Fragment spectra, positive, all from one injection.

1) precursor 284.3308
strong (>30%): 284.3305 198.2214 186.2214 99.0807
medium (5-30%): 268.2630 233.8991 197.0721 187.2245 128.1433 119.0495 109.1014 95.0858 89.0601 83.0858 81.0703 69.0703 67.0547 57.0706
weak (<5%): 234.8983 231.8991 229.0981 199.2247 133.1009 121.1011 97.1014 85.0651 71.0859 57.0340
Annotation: Ion formula probably C19H42N+. tR 44.0 min.

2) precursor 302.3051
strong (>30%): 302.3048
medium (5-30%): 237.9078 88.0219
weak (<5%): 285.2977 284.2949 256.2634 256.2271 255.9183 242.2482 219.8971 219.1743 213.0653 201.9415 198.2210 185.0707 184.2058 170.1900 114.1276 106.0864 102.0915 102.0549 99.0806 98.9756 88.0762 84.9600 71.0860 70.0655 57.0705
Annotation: Ion formula probably C18H40NO2+. tR 44.2 min.

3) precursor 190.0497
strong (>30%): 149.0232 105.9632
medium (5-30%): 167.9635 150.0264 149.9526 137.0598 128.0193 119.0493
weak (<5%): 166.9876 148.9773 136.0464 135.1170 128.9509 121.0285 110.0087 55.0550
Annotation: Ion formula probably C10H8NO3+. Estimated probability 0.53. tR 44.2 min.
Peak assignments: 119.0493 C8H7O+ loss of C2HNO2; 149.0232 C8H5O3+ loss of C2H3N

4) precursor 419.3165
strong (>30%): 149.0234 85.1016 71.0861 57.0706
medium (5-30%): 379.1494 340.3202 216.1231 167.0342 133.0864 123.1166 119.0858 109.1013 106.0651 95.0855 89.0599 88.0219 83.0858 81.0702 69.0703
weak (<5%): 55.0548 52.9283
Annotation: C26H43O4+; most likely C26H42O4 as [M+H]+. No structure assigned. Estimated probability 0.92. tR 44.1 min.
Peak assignments: 57.0706 C4H9+; 69.0703 C5H9+; 71.0861 C5H11+; 81.0702 C6H9+; 83.0858 C6H11+; 85.1016 C6H13+; 95.0855 C7H11+; 109.1013 C8H13+; 119.0858 C9H11+; 123.1166 C9H15+; 149.0234 C8H5O3+; 167.0342 C8H7O4+
Structure candidates for C26H42O4 [M+H]+, most likely first: Diisononyl phthalate, CC(C)CCCCCCOC(=O)c1ccccc1C(=O)OCCCCCCC(C)C 0.30; Bis(3,5,5-trimethylhexyl) phthalate, CC(CCOC(=O)c1ccccc1C(=O)OCCC(C)CC(C)(C)C)CC(C)(C)C 0.05; bis(2,4-dimethylheptyl) benzene-1,2-dicarboxylate, CCCC(C)CC(C)COC(=O)c1ccccc1C(=O)OCC(C)CC(C)CCC 0.03; not listed 0.62

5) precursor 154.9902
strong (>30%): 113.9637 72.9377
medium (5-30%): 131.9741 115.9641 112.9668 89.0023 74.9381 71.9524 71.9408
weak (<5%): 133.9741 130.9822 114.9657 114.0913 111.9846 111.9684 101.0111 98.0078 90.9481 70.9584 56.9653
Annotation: Likely inorganic or metal-containing ion. Estimated probability 0.80. tR 44.1 min.

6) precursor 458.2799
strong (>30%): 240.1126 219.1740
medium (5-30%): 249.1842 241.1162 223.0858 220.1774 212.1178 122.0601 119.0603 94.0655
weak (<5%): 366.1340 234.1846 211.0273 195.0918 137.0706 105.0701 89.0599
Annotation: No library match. Formula: undetermined. Small ions: 122.0601 C7H8NO+, 119.0603 C7H7N2+, 94.0655 C6H8N+. tR 44.2 min.

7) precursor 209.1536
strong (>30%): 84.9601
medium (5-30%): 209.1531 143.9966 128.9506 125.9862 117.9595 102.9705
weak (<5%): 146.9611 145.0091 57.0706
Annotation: Ion formula probably C13H21O2+. The call may need more than this one scan. Much of the strong signal is not assigned to this ion. tR 44.2 min.

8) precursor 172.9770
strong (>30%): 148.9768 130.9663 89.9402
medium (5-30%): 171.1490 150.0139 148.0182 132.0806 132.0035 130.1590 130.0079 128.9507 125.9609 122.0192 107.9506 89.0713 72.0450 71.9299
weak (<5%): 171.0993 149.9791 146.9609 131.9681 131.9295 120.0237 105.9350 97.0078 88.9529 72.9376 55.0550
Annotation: Likely inorganic or metal-containing ion. Estimated probability 0.80. tR 44.2 min.

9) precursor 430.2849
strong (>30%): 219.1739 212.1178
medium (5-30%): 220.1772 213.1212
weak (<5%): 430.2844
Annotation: Ion formula probably C28H36N3O+. Estimated probability 0.63. tR 44.2 min.
Peak assignments: 212.1178 C13H14N3+; 219.1739 C15H23O+; 430.2844 C28H36N3O+ (precursor)
Structure candidates for C28H35N3O [M+H]+, most likely first: CC(C)(C)c1cc(CNC(=Nc2ccccc2)Nc2ccccc2)cc(C(C)(C)C)c1O (in silico) 0.13; not listed 0.87

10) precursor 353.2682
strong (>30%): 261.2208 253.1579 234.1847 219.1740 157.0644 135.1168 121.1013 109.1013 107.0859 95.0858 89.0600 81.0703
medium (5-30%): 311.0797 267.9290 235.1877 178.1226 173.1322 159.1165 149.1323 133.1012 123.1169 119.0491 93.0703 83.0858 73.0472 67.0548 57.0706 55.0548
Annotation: Tentatively the lipid MG 18:3 (C21H36O4, [M+H]+). Estimated probability 0.58. tR 44.1 min.
Peak assignments: 55.0548 C4H7+; 57.0706 C4H9+; 67.0548 C5H7+; 81.0703 C6H9+; 83.0858 C6H11+; 93.0703 C7H9+; 95.0858 C7H11+; 107.0859 C8H11+; 109.1013 C8H13+; 119.0491 C8H7O+; 121.1013 C9H13+; 123.1169 C9H15+; 133.1012 C10H13+; 135.1168 C10H15+; 149.1323 C11H17+; 157.0644 C11H9O+; 159.1165 C12H15+; 173.1322 C13H17+; 219.1740 C15H23O+; 261.2208 C18H29O+ loss of C3H8O3

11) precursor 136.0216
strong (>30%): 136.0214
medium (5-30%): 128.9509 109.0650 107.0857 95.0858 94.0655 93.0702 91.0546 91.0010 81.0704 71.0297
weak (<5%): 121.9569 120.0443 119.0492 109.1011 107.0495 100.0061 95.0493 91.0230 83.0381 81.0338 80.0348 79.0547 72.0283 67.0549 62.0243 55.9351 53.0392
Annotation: Ion formula probably C7H6NS+. The call may need more than this one scan. tR 44.1 min.

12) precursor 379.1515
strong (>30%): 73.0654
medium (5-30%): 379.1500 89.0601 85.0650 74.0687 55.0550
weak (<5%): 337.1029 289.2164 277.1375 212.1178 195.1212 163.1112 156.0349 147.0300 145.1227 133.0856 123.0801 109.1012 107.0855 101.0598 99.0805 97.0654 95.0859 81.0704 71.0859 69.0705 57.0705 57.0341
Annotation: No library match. Formula: undetermined. Small ions: 89.0601 C4H9O2+, 85.0650 C5H9O+, 73.0654 C4H9O+. tR 44.1 min.

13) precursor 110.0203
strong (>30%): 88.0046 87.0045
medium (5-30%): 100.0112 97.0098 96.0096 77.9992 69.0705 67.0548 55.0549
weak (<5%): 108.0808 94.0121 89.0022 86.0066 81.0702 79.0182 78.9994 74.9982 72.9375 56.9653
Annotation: Reads as magnesium adduct ion (MgC2H4N3O+). Estimated probability 0.91. tR 44.2 min.

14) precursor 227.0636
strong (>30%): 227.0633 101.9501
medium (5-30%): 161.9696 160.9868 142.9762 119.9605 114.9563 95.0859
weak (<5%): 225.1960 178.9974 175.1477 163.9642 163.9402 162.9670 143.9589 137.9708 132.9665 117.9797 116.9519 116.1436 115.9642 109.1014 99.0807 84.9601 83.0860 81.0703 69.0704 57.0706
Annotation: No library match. Formula: undetermined. tR 44.0 min.

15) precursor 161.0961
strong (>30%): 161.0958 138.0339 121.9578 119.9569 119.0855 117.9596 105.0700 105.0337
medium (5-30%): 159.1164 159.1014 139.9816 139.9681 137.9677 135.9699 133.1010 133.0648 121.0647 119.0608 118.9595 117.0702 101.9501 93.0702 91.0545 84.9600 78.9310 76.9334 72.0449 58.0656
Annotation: Ion formula probably C11H13O+. Possibly formed in the source. Much of the strong signal is not assigned to this ion. tR 44.1 min.

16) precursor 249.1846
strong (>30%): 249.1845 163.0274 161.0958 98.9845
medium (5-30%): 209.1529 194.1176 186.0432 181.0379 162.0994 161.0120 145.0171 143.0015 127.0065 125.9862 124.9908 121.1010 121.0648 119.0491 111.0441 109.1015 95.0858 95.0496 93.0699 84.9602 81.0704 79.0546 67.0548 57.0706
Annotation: C16H25O2+; most likely C16H24O2 as [M+H]+. No structure assigned. Much of the strong signal is not assigned to this ion. tR 44.1 min.

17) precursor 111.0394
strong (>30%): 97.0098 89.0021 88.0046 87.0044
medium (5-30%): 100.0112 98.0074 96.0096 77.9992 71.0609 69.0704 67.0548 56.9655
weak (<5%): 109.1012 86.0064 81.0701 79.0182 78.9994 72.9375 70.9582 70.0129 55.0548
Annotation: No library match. Formula: undetermined. tR 44.2 min.

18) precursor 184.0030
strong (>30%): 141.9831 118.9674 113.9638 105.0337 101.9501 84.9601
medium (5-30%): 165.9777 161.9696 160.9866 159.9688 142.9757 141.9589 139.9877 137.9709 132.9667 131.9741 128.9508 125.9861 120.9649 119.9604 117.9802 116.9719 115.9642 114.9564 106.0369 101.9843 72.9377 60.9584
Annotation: Likely inorganic or metal-containing ion. Estimated probability 0.80. tR 44.2 min.

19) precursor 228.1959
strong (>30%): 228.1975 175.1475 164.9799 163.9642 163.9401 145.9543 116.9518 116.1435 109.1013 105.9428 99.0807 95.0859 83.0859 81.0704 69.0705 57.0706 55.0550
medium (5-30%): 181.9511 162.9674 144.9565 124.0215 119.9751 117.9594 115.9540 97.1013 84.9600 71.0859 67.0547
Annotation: C13H26NO2+; most likely C13H25NO2 as [M+H]+. No structure assigned. Estimated probability 0.70. tR 44.0 min.
Peak assignments: 55.0550 C4H7+; 57.0706 C4H9+; 67.0547 C5H7+; 69.0705 C5H9+; 71.0859 C5H11+; 81.0704 C6H9+; 83.0859 C6H11+; 95.0859 C7H11+; 97.1013 C7H13+; 99.0807 C6H11O+; 109.1013 C8H13+; 116.1435 C7H18N+; 175.1475 C13H19+ loss of 2 H2O + NH3; 228.1975 C13H26NO2+ (precursor)
Structure candidates for C13H25NO2 [M+H]+, most likely first: 1-(heptan-2-ylamino)cyclopentane-1-carboxylic acid, CCCCCC(C)NC1(C(=O)O)CCCC1 0.14; not listed 0.86

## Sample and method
Organism or sample type: Nelumbo nucifera
Instrument: Q Exactive
Study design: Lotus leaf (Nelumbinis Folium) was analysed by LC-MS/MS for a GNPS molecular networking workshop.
This injection: material: leaf; method: Q Exactive
Data set: Workshop molecular network
